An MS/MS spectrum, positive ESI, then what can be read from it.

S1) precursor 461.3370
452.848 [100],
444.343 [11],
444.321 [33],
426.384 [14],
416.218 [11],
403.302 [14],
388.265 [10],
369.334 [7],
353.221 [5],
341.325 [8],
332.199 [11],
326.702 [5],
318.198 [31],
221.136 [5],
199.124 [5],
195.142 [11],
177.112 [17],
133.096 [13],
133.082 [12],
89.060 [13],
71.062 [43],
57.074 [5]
Fragments with one fitting formula: 133.096 C5H13N2O2+, 89.060 C4H9O2+. Observed at 231 s.

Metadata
Source: Homo sapiens
Material: cultured hepatoma cells
Method: positive mode QTOF lipidomics
Genotype: PPP1R3B knockdown (shRNA 2640)
Time: 24 h
Strain: HuH-7 Lok
Treatment: oleic acid 200 uM
Medium: delipidated serum DMEM
Title: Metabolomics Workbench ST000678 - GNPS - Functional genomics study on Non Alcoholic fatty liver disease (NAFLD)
Keywords: Metabolomics Workbench, ST000678, MS analysis
